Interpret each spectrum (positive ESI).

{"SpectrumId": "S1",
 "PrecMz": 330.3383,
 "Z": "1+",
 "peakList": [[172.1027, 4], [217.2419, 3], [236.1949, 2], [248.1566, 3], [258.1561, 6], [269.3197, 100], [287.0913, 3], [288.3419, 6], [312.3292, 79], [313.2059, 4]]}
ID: Best ion formula, uncertain: C20H44NO2+. Elutes at 544 s.

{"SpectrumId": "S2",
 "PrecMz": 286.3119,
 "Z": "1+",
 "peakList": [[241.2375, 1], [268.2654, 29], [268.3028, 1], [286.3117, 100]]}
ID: Best ion formula, uncertain: C18H40NO+. This scan alone may not settle the call. Elutes at 545 s.

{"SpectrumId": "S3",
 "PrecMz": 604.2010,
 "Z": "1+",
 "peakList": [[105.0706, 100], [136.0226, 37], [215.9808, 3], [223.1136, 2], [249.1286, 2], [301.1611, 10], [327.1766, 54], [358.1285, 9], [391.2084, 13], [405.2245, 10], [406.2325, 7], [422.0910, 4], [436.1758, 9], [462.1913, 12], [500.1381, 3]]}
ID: By mass alone: 105.0706 C8H9+. Tentative formulas, best first: C31H35NNaO8S+, score 0.27. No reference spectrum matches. Elutes at 546 s.

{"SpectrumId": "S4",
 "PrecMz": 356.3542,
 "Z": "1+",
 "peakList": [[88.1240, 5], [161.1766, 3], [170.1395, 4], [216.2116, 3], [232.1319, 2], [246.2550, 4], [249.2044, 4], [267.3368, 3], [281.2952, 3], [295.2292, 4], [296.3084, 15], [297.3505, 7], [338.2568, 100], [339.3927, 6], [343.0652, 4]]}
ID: The ion is C22H46NO2+. Much of the strong signal is not assigned to this ion. Elutes at 548 s.

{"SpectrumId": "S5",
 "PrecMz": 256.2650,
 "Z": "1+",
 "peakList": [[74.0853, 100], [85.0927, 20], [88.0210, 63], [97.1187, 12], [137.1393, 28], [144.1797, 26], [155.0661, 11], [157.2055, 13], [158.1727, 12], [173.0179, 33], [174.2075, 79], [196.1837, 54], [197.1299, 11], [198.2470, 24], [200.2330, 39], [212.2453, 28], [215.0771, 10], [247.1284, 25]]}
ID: Best ion formula, uncertain: C16H34NO+. This scan alone may not settle the call. Much of the strong signal is not assigned to this ion. Elutes at 551 s.

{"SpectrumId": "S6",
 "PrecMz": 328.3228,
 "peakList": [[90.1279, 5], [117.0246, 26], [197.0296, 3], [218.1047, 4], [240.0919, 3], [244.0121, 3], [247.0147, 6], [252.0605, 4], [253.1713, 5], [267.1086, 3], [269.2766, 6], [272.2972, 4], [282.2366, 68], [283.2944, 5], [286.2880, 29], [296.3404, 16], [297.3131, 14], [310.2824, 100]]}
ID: Best ion formula, uncertain: C20H42NO2+. Much of the strong signal is not assigned to this ion. Elutes at 552 s.

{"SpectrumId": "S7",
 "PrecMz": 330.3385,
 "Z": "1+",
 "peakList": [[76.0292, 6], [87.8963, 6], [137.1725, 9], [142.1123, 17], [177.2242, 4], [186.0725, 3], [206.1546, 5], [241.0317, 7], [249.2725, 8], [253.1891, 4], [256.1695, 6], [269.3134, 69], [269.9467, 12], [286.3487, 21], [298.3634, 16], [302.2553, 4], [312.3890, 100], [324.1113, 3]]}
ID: Best ion formula, uncertain: C20H44NO2+. Much of the strong signal is not assigned to this ion. Elutes at 553 s.

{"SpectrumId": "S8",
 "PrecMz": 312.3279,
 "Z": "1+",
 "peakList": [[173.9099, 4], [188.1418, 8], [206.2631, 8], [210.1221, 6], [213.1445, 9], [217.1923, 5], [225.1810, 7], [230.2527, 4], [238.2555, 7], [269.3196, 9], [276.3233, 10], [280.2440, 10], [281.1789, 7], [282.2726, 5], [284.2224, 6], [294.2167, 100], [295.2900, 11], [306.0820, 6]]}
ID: Best ion formula, uncertain: C20H42NO+. This scan alone may not settle the call. Much of the strong signal is not assigned to this ion. Elutes at 554 s.

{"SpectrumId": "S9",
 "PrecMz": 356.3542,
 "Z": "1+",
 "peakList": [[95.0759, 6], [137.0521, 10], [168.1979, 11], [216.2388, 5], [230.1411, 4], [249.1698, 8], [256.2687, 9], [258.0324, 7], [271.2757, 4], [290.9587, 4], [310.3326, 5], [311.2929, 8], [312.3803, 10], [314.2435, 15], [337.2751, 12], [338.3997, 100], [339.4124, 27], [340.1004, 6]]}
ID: Best ion formula, uncertain: C22H46NO2+. Much of the strong signal is not assigned to this ion. Elutes at 558 s.

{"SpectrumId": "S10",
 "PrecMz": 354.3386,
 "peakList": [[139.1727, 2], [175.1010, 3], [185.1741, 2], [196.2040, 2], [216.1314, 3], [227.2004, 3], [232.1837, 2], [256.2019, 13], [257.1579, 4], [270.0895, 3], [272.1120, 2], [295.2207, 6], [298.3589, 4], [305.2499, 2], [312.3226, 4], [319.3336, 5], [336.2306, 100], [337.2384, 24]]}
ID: Best ion formula, uncertain: C22H44NO2+. Much of the strong signal is not assigned to this ion. Elutes at 559 s.

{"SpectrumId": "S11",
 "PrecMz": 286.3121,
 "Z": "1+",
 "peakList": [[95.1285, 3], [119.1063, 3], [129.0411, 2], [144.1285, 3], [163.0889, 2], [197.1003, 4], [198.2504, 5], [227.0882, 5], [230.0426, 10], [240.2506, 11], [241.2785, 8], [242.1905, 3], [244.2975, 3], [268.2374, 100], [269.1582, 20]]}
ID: Best ion formula, uncertain: C18H40NO+. This scan alone may not settle the call. Much of the strong signal is not assigned to this ion. Elutes at 561 s.

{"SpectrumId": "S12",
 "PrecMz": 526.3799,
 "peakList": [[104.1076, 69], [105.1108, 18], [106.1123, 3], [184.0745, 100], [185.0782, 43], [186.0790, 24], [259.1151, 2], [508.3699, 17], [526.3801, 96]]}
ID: The ion is C26H55NO7P+. Class: Glycerophospholipids. The selected precursor is its M+2 isotope peak. Estimated probability 0.95. Elutes at 561 s.

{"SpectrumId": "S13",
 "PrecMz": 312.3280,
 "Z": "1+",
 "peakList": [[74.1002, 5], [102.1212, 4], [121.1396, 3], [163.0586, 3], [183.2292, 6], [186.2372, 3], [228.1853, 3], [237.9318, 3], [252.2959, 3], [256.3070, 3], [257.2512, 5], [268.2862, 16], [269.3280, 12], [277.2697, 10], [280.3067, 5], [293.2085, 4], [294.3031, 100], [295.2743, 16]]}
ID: Best ion formula, uncertain: C20H42NO+. This scan alone may not settle the call. Much of the strong signal is not assigned to this ion. Elutes at 563 s.

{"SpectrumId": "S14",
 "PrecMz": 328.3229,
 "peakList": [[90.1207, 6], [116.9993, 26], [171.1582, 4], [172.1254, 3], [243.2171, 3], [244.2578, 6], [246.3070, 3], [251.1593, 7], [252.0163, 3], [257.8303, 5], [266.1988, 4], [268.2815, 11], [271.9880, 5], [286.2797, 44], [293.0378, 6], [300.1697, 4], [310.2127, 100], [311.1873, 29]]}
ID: Best ion formula, uncertain: C20H42NO2+. Much of the strong signal is not assigned to this ion. Elutes at 564 s.

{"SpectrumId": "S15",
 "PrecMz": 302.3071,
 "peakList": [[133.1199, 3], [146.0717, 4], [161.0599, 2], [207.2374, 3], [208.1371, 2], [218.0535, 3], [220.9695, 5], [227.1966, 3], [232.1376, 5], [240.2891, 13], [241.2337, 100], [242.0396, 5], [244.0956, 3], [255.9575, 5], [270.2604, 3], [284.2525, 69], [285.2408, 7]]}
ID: Best ion formula, uncertain: C18H40NO2+. Much of the strong signal is not assigned to this ion. Elutes at 564 s.

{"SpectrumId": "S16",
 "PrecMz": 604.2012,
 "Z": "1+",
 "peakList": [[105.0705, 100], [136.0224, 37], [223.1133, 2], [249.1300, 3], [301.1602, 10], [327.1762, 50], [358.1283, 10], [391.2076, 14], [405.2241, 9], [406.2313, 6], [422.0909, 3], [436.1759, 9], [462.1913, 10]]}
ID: By mass alone: 105.0705 C8H9+. Tentative formulas, best first: C31H35NNaO8S+, score 0.16. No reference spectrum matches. Elutes at 567 s.

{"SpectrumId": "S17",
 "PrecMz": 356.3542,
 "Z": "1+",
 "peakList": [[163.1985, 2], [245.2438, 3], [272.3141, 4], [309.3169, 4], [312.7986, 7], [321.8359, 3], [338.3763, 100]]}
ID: The ion is C22H46NO2+. Much of the strong signal is not assigned to this ion. Elutes at 568 s.

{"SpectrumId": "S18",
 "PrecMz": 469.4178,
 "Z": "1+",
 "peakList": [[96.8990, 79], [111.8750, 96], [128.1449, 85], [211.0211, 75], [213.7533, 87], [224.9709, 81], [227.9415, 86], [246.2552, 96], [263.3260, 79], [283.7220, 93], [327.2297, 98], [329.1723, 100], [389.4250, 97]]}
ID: The ion is C31H53N2O+. This scan alone may not settle the call. Elutes at 571 s.

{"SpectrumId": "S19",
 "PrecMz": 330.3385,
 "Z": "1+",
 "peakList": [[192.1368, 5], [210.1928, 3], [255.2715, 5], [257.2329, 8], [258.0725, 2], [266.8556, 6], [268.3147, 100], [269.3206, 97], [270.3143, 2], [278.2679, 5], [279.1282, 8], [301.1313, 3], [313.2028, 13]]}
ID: The ion is C20H44NO2+. Elutes at 573 s.

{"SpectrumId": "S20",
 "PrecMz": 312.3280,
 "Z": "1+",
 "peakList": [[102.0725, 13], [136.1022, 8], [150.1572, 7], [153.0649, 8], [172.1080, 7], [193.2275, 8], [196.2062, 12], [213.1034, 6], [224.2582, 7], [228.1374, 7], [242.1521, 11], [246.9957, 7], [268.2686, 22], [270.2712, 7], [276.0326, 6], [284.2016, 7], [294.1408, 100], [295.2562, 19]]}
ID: Best ion formula, uncertain: C20H42NO+. This scan alone may not settle the call. Much of the strong signal is not assigned to this ion. Elutes at 573 s.

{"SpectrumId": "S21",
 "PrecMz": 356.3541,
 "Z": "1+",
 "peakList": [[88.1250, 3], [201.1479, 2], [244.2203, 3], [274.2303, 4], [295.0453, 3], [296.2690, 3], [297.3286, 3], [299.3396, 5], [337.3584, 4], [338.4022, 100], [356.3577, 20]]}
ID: Best ion formula, uncertain: C22H46NO2+. Much of the strong signal is not assigned to this ion. Elutes at 578 s.

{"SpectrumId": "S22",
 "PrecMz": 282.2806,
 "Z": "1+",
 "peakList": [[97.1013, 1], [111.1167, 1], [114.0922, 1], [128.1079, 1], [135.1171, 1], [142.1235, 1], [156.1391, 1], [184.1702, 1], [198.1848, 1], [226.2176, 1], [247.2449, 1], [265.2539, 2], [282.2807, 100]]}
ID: A weak lead: FA 18:1 amide, C18H35NO, [M+H]+. Estimated probability 0.58. Elutes at 579 s.
Fragment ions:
- 97.1013: C7H13+
- 111.1167: C8H15+
- 114.0922: C6H12NO+
- 128.1079: C7H14NO+
- 135.1171: C10H15+
- 142.1235: C8H16NO+
- 156.1391: C9H18NO+
- 184.1702: C11H22NO+ (loss of C7H14)
- 226.2176: C14H28NO+ (loss of C4H8)
- 265.2539: C18H33O+ (loss of NH3)
- 282.2807: C18H36NO+ precursor

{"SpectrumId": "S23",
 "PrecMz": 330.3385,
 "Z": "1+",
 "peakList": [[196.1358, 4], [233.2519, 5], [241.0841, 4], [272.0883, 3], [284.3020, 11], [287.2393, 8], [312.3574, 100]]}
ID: Best ion formula, uncertain: C20H44NO2+. Much of the strong signal is not assigned to this ion. Elutes at 582 s.

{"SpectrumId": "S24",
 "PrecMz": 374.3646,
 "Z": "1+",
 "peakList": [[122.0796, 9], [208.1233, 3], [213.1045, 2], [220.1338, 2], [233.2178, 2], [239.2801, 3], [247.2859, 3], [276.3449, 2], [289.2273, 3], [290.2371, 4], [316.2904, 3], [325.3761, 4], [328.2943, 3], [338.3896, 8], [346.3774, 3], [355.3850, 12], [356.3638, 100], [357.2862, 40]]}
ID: Best ion formula, uncertain: C22H48NO3+. Much of the strong signal is not assigned to this ion. Elutes at 584 s.

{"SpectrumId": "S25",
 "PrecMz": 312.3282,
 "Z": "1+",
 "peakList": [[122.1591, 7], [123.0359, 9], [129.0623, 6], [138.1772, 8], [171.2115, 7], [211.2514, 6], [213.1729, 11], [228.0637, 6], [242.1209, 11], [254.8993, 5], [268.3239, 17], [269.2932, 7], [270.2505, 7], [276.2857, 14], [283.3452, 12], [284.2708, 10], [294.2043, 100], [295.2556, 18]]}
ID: Best ion formula, uncertain: C20H42NO+. This scan alone may not settle the call. Much of the strong signal is not assigned to this ion. Elutes at 592 s.

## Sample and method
Sample origin: Homo sapiens
Mass spectrometer: LTQ Orbitrap Velos
Preparation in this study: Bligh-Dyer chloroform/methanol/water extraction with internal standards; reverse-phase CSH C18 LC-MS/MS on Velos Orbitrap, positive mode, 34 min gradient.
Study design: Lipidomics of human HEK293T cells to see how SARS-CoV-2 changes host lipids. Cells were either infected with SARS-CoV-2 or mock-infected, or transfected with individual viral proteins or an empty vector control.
This injection: treatment: viral protein NSP9 plasmid; strain: HEK293T; time: 48 h; material: cells
Title: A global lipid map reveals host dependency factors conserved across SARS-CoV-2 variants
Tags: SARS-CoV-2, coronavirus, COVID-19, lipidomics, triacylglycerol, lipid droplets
